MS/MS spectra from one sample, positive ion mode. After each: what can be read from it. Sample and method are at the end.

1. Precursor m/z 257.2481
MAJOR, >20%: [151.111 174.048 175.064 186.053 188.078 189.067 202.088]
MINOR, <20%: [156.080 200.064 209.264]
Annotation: Ion formula probably C16H33O2+. Some main peaks are unassigned, so the spectrum may be mixed. tR 380 s.

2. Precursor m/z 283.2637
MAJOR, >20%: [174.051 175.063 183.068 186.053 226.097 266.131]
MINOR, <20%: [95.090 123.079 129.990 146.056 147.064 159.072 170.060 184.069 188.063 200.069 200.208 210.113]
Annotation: Ion formula probably C18H35O2+. This scan alone may not settle the call. Some main peaks are unassigned, so the spectrum may be mixed. tR 392 s.

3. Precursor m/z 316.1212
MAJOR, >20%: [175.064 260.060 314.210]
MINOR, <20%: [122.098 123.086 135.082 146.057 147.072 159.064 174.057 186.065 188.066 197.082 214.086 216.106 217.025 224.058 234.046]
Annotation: Ion formula probably C17H19ClN3O+. tR 419 s.

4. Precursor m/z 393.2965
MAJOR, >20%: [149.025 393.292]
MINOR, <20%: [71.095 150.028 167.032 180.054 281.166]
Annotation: Ion C22H42NaO4+, likely [M+Na]+ of C22H42O4; structure open. Some main peaks are unassigned, so the spectrum may be mixed. tR 427 s.

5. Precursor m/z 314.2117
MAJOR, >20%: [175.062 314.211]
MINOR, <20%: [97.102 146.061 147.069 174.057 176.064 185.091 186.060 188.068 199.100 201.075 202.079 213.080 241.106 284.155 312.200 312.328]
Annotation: Likely metal adduct ion. (p = 0.77). tR 431 s.

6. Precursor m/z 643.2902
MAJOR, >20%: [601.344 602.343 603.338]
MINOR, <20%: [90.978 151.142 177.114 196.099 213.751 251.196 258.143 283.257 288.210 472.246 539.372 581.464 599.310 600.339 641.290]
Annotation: Ion formula probably C33H50NaO7P2+. This ion alone may not settle the call. Some main peaks are unassigned, so the spectrum may be mixed. tR 434 s.

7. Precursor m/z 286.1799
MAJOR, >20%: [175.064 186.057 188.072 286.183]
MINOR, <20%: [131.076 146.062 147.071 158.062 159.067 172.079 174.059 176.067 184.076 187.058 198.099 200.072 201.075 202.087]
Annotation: Ion C18H24NO2+, likely [M+H]+ of C18H23NO2; structure open. tR 437 s.

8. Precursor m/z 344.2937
MAJOR, >20%: [328.263 [C22H34NO+ loss of CH4] 344.295 [precursor]]
MINOR, <20%: [245.165 329.265 330.276 [C22H36NO+ loss of CH2] 342.243 342.790]
Annotation: Ion formula probably C23H38NO+. This scan alone may not settle the call. (p = 0.70). tR 442 s.

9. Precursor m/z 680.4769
MAJOR, >20%: [383.139 [C22H24O4P+] 439.206 [C26H32O4P+] 495.260 496.272 551.330 [C34H48O4P+] 552.332 607.390 [C38H56O4P+ loss of C4H11N] 663.457 [C42H64O4P+ loss of NH3]]
MINOR, <20%: [140.145 219.191 251.055 307.108 327.076 [C18H16O4P+] 497.270 585.407 [C36H58O4P+ loss of C6H9N] 608.391 631.387 677.423]
Annotation: Composition C42H67NO4P+; not identified further. (p = 0.94). tR 446 s.

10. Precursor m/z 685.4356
MAJOR, >20%: [685.440 [precursor]]
MINOR, <20%: [89.061 327.077 360.042 439.242 [C27H36O3P+] 496.272 553.339 608.397 683.707]
Annotation: Ion formula probably C42H63NaO4P+. This ion alone may not settle the call. (p = 0.87). tR 448 s.

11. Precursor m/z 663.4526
MAJOR, >20%: [383.139 [C22H24O4P+] 439.204 [C26H32O4P+] 495.268 [C30H40O4P+] 551.331 [C34H48O4P+] 552.336 607.393 [C38H56O4P+ loss of C4H8]]
MINOR, <20%: [307.110 327.079 384.146 440.206 441.195 494.488 496.269 497.267 553.333 608.402 620.878 663.451 [precursor]]
Annotation: [M+H]+ of C42H63O4P, probably Tris(2,4-di-tert-butylphenyl)phosphate, CC(C)(C)c1ccc(OP(=O)(Oc2ccc(C(C)(C)C)cc2C(C)(C)C)Oc2ccc(C(C)(C)C)cc2C(C)(C)C)c(C(C)(C)C)c1. Class: Organic phosphoric acids and derivatives. (p = 0.83). tR 448 s.
Possible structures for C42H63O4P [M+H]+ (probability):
Tris(2,4-di-tert-butylphenyl)phosphate, CC(C)(C)c1ccc(OP(=O)(Oc2ccc(C(C)(C)C)cc2C(C)(C)C)Oc2ccc(C(C)(C)C)cc2C(C)(C)C)c(C(C)(C)C)c1, p=0.83
not listed, p=0.17

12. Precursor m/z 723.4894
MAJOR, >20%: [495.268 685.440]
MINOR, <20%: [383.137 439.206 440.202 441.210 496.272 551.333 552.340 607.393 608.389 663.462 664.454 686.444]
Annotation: Ion formula probably C39H73NaO8P+. This ion alone may not settle the call. Some main peaks are unassigned, so the spectrum may be mixed. tR 448 s.

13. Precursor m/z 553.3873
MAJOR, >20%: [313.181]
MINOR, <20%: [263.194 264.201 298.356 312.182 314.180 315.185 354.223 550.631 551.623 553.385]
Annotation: Ion formula probably C30H58NaO5S+. This ion alone may not settle the call. (p = 0.73). tR 462 s.

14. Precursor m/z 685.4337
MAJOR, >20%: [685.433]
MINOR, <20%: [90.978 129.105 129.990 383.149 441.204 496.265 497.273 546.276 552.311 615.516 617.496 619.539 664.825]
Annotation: Ion formula probably C42H63NaO4P+. This ion alone may not settle the call. tR 477 s.

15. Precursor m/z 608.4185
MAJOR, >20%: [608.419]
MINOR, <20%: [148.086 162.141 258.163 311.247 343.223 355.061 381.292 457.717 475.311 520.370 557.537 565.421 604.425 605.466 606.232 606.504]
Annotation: Ion formula probably C36H60NNaO3P+. This ion alone may not settle the call. tR 487 s.

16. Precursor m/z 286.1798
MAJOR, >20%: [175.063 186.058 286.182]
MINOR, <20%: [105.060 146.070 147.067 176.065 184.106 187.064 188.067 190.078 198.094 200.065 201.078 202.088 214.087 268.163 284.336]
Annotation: Ion formula probably C18H24NO2+. tR 506 s.

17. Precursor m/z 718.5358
MAJOR, >20%: [577.520 [C37H69O4+] 578.522]
MINOR, <20%: [83.084 [C6H11+] 95.091 121.100 [C9H13+] 123.115 166.160 [C11H20N+] 226.940 238.225 266.250 [C17H32NO+] 282.283 286.180 308.290 313.272 [C19H37O3+] 321.280 [C21H37O2+] 478.766 576.518 579.524]
Annotation: Ion C39H77NO8P+, likely [M+H]+ of C39H76NO8P; structure open. (p = 0.94). tR 513 s.

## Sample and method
Sample origin: Pseudomonas aeruginosa
Instrument: microTOF LC
Preparation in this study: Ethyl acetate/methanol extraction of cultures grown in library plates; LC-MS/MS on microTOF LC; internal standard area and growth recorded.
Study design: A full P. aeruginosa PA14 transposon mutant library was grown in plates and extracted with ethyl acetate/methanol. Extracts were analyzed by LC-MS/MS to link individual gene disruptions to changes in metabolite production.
Extract: ethyl acetate/methanol
Strain: PA14
Genotype: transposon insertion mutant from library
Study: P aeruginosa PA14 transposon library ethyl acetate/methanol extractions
Tags: proteomics
